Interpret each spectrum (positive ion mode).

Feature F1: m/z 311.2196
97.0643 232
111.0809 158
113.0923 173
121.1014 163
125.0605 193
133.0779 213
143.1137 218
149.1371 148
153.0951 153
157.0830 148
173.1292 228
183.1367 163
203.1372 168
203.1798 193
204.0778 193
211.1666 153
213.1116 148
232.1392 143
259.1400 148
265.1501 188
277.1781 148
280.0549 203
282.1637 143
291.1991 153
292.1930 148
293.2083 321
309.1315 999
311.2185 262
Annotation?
Ion formula probably C18H31O4+. A better scan would help confirm this. Some main peaks are unassigned, so the spectrum may be mixed. tR 4.6 min.

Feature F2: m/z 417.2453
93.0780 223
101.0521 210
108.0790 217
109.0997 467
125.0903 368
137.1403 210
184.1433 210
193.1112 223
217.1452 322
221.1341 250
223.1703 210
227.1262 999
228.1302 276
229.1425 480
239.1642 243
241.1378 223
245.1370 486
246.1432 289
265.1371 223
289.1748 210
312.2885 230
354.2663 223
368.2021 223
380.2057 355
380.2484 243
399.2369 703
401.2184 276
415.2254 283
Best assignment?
Ion formula probably C21H37O8+. A better scan would help confirm this. Some main peaks are unassigned, so the spectrum may be mixed. tR 4.6 min.

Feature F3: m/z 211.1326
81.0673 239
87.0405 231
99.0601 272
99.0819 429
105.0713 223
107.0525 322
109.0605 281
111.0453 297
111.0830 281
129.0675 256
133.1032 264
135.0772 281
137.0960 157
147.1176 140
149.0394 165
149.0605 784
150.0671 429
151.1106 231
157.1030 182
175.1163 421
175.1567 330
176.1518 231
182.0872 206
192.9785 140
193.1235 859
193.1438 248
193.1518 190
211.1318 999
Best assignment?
The ion is C12H19O3+. tR 4.4 min.

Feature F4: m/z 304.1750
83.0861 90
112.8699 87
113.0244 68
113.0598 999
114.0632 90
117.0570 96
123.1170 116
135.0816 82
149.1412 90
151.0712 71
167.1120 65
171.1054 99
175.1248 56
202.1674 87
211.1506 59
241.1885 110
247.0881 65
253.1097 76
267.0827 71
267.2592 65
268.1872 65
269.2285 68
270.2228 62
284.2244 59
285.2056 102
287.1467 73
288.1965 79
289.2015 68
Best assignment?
Ion formula probably C14H26NO6+. A better scan would help confirm this. (p = 0.71). tR 4.6 min.
Fragment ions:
83.0861: C6H11+
113.0244: C5H5O3+
113.0598: C6H9O2+
123.1170: C9H15+
135.0816: C9H11O+
287.1467: C14H23O6+ (NH3 lost)

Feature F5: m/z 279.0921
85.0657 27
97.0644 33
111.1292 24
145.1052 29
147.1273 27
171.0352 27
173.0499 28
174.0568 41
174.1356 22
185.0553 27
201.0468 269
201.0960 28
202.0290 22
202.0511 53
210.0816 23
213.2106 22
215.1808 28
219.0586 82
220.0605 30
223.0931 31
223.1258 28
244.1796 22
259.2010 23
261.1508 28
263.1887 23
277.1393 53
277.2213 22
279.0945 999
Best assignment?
Tentatively Triphenylphosphine oxide, O=P(c1ccccc1)(c1ccccc1)c1ccccc1 (C18H15OP, [M+H]+). tR 4.5 min.

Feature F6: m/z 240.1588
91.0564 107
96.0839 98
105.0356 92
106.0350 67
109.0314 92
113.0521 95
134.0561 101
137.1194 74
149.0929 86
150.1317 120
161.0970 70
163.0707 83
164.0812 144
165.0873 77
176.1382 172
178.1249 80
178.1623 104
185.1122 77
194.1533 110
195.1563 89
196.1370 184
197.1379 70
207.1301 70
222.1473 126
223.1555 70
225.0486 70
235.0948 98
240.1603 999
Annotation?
Ion formula probably C13H22NO3+. tR 4.5 min.

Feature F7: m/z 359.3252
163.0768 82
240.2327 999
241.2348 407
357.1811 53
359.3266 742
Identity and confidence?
[M]+ of C20H43N2O3; a weak lead is CCCCCCCCCCCC(=O)NCCC[N+](C)(C)CC(O)CO or something close to it. A better scan would help confirm this. (p = 0.69). tR 4.5 min.
Fragment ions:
240.2327: C15H30NO+
359.3266: precursor
Chance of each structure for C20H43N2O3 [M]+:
CCCCCCCCCCCC(=O)NCCC[N+](C)(C)CC(O)CO, p=0.69
other, p=0.31

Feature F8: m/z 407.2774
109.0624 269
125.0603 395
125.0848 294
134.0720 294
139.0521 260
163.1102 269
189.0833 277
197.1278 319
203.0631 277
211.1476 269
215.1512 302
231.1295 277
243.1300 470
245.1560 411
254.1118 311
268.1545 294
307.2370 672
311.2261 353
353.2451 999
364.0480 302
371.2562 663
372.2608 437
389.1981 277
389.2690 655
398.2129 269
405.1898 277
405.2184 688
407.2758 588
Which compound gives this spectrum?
Ion formula probably C24H39O5+. Some main peaks are unassigned, so the spectrum may be mixed. tR 4.4 min.

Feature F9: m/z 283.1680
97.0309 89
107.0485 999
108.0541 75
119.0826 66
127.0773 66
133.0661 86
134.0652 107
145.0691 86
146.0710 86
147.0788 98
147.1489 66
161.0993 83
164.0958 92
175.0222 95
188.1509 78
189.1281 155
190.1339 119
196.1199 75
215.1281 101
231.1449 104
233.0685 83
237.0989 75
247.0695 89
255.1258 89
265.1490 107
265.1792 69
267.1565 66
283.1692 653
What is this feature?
C19H23O2+; most likely C19H22O2 as [M+H]+. No structure assigned. A better scan would help confirm this. (p = 0.76). tR 4.3 min.
Fragment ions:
107.0485: C7H7O+
133.0661: C9H9O+
147.0788: C10H11O+
189.1281: C13H17O+ (C6H6O lost)
283.1692: precursor

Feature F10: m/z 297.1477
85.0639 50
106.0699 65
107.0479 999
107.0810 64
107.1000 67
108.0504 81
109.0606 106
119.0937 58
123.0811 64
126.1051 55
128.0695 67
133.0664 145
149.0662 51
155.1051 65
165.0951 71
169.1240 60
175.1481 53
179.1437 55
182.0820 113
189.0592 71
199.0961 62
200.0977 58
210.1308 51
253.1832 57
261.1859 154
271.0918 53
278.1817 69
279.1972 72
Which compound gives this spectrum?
C19H21O3+; most likely C19H20O3 as [M+H]+. No structure assigned. (p = 0.74). tR 4.4 min.
Fragment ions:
85.0639: C5H9O+
107.0479: C7H7O+
123.0811: C8H11O+
133.0664: C9H9O+
155.1051: C9H15O2+
Chance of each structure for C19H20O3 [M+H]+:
Platyphyllenone, O=C(C=CCCc1ccc(O)cc1)CCc1ccc(O)cc1, p=0.19
other, p=0.81

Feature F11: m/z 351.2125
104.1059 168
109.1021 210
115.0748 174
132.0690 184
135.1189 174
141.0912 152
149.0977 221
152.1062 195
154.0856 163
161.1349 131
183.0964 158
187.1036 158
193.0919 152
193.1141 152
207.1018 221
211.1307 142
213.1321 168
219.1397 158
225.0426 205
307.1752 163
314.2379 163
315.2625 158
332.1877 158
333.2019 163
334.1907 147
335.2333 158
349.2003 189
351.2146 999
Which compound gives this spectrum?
Ion formula probably C20H31O5+. A better scan would help confirm this. tR 4.5 min.

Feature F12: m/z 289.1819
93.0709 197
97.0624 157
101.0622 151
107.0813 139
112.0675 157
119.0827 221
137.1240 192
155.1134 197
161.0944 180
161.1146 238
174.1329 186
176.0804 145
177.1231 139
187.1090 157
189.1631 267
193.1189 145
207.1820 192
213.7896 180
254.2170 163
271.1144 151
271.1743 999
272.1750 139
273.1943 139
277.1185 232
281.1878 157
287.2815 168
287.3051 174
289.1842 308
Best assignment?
Ion formula probably C18H25O3+. A better scan would help confirm this. Some main peaks are unassigned, so the spectrum may be mixed. tR 4.5 min.

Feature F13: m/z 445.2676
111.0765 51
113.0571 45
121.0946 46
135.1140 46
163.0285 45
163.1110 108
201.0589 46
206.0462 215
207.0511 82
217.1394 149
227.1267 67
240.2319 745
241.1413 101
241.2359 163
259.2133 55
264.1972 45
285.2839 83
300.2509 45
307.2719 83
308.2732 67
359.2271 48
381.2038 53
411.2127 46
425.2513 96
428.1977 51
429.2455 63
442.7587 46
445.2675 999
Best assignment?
[M+Na]+ of C20H42N2O5S; probably CCCCCCCCCCCC(=O)NCCC[N+](C)(C)CC(O)CS(=O)(=O)[O-] or a near isomer. Likely class: Fatty Acyls. Another ion of the same compound would help confirm this. (p = 0.72). tR 4.6 min.
Fragment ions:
111.0765: C5H12NaO+
113.0571: C4H10NaO2+
201.0589: C9H13O3S+
217.1394: C10H21N2OS+
240.2319: C15H30NO+
264.1972: C13H30NO2S+
300.2509: C17H34NO3+
445.2675: precursor

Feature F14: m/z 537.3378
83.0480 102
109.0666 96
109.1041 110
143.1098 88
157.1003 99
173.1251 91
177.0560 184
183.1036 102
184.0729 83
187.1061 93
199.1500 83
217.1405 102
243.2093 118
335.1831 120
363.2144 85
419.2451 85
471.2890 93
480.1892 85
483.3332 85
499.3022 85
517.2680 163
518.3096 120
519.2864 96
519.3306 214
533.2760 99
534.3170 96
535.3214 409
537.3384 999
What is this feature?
Mass differences fit H2O to 519.3306. Small ions: 109.0666 C7H9O+. No formula scored well. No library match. tR 4.3 min.

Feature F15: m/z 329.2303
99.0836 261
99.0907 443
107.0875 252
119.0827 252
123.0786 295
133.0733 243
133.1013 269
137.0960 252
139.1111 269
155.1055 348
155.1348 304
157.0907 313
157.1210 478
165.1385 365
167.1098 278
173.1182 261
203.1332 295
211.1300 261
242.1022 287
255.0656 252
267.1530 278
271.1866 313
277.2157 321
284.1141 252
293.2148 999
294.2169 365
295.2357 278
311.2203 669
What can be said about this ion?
Ion formula probably C18H33O5+. A better scan would help confirm this. Some main peaks are unassigned, so the spectrum may be mixed. tR 4.5 min.

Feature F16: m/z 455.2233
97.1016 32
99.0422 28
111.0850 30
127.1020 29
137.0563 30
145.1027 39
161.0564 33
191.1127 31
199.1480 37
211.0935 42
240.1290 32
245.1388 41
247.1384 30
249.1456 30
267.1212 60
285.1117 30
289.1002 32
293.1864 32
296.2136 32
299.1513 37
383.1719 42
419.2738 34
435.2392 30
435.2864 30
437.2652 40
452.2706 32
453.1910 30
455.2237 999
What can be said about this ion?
Ion formula probably C21H36NaO9+. Another ion of the same compound would help confirm this. tR 4.3 min.

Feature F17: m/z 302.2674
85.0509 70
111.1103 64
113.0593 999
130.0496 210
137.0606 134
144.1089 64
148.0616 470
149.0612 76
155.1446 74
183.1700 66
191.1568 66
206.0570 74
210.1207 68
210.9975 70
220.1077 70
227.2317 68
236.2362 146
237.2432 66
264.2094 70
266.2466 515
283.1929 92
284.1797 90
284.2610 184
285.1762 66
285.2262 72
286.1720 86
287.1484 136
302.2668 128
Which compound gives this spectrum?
Ion formula probably C17H36NO3+. A better scan would help confirm this. (p = 0.70). tR 4.6 min.
Fragment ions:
113.0593: C6H9O2+
155.1446: C10H19O+
236.2362: C16H30N+ (CH6O3 lost)
266.2466: C17H32NO+ (2 H2O lost)
284.2610: C17H34NO2+ (H2O lost)
302.2668: precursor

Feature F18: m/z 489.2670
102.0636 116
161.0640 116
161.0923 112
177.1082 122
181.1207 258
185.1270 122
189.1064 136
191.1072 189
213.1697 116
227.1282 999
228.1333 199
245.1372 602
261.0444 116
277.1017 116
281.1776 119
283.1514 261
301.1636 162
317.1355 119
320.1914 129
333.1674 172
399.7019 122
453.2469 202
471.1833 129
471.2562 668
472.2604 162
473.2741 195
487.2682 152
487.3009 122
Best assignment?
The ion at 245.1372 would be the monomer if this is a proton-bound dimer. Mass differences fit H2O to 471.2562, 2 H2O to 453.2469. No formula scored well. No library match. tR 4.4 min.

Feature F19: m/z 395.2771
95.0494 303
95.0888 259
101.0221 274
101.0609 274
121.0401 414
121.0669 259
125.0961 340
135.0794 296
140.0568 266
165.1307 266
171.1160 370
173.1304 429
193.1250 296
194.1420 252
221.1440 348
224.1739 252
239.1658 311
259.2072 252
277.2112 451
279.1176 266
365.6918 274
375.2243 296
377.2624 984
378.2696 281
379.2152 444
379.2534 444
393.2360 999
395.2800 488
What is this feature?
Ion formula probably C23H39O5+. A better scan would help confirm this. Some main peaks are unassigned, so the spectrum may be mixed. tR 4.5 min.

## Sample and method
Sample origin: Homo sapiens
Acquired on: maXis
Sample metadata: time: Week 12; clinical group: healthy; method: reverse phase C18, positive ESI, Maxis Impact II; material: skin swab, chest
Project: Lululemon clothes study
Repository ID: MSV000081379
